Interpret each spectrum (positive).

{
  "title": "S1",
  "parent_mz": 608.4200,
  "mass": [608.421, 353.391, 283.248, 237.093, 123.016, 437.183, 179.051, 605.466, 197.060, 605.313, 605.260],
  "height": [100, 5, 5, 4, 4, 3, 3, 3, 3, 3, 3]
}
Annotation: Ion formula probably C31H64NO6P2+. This scan alone may not settle the call. Retention 475 s.

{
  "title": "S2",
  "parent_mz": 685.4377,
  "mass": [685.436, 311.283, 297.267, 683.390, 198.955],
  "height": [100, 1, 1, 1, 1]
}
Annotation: [M+Na]+ of C42H63O4P; probably Tris(2,4-di-tert-butylphenyl)phosphate, CC(C)(C)c1ccc(OP(=O)(Oc2ccc(C(C)(C)C)cc2C(C)(C)C)Oc2ccc(C(C)(C)C)cc2C(C)(C)C)c(C(C)(C)C)c1 or a near isomer. Another ion of the same compound would help confirm this. Retention 497 s.

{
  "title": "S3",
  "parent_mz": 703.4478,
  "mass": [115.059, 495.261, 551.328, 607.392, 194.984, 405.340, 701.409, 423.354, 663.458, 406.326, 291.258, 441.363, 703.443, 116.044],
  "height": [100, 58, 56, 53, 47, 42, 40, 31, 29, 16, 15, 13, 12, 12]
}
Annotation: Ion formula probably C42H65NaO5P+. This scan alone may not settle the call. Retention 510 s.

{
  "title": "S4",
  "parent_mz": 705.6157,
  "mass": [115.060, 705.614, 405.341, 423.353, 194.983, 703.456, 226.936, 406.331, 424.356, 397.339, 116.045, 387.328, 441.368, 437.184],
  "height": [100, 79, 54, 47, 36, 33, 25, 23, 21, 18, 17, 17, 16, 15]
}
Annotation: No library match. No formula scored well. Retention 522 s.

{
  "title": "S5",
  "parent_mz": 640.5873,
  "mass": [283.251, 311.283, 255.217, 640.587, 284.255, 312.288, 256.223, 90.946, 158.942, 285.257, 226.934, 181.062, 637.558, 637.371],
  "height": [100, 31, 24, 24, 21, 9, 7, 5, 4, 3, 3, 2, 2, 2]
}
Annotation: Ion formula probably C39H78NO5+. Retention 529 s.

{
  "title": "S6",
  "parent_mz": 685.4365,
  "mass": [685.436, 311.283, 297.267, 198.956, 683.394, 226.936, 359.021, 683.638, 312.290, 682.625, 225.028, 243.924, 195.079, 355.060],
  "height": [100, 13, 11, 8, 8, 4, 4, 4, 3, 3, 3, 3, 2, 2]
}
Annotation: Ion formula C42H63NaO4P+; adduct and structure open. Another ion of the same compound would help confirm this. Retention 531 s.

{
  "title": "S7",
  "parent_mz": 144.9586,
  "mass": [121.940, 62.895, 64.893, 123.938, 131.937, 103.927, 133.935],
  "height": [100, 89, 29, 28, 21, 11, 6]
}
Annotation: Reads as inorganic or metal-containing ion. Retention 554 s.

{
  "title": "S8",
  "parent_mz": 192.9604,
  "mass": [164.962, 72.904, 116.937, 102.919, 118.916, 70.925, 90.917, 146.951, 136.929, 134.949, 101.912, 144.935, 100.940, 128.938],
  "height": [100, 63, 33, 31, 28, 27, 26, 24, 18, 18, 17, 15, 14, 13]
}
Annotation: Reads as inorganic or metal-containing ion. Retention 568 s.

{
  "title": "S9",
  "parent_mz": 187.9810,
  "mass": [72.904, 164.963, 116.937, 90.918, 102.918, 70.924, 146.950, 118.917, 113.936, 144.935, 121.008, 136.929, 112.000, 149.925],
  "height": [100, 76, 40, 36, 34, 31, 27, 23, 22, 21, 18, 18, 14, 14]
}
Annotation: Reads as inorganic or metal-containing ion. Retention 569 s.

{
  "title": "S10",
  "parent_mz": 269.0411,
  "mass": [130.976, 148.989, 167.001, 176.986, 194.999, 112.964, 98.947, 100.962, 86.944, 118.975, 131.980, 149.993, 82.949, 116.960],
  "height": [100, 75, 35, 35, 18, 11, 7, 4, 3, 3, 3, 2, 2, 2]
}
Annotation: Reads as inorganic or metal-containing ion. Retention 573 s.

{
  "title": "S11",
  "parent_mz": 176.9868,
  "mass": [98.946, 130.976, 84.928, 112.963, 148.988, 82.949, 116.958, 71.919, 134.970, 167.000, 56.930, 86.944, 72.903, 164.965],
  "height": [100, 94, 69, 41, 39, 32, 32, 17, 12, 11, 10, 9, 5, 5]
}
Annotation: Reads as inorganic or metal-containing ion. Retention 575 s.

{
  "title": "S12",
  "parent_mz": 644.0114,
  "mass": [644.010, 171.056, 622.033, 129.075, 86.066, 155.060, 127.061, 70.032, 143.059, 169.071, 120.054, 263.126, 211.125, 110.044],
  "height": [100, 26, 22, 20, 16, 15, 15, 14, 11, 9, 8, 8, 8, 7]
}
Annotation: Reads as inorganic or metal-containing ion. This scan alone may not settle the call. Retention 580 s.

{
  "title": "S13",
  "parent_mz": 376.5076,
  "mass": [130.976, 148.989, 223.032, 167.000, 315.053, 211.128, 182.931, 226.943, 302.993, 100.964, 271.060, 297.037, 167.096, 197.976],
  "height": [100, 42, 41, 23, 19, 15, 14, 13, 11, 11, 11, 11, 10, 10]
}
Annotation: Reads as inorganic or metal-containing ion. This scan alone may not settle the call. Retention 580 s.

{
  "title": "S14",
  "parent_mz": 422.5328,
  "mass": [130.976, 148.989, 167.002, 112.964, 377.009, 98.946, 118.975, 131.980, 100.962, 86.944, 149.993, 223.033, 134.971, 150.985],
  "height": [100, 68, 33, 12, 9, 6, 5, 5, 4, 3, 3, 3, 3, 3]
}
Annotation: Reads as inorganic or metal-containing ion. Retention 581 s.

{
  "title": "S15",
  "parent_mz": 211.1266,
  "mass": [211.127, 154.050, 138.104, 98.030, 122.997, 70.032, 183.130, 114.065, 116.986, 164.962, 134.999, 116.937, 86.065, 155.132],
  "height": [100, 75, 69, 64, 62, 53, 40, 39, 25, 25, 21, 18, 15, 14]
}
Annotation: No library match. No formula scored well. Retention 585 s.

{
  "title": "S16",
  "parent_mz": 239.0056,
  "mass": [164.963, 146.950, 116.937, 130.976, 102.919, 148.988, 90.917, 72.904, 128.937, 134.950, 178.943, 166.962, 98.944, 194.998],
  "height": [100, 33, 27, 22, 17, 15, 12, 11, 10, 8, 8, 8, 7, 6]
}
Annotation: Reads as inorganic or metal-containing ion. Retention 585 s.

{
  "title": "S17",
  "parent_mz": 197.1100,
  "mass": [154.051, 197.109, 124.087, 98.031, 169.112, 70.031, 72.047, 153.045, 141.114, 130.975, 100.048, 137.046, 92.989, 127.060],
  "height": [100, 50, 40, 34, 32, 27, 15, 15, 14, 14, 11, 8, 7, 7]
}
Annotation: Reads as inorganic or metal-containing ion. This scan alone may not settle the call. Retention 587 s.

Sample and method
Source: Micrococcus sp.
MS platform: impact HD
Preparation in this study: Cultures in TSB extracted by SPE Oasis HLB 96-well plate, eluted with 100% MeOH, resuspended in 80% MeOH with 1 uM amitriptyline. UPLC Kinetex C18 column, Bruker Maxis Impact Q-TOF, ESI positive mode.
Material: culture extract of skin isolate
Extract: SPE HLB, 100% MeOH elution
Setting: human skin isolate
Medium: TSB
Dataset: Human Skin Microbiome Isolates
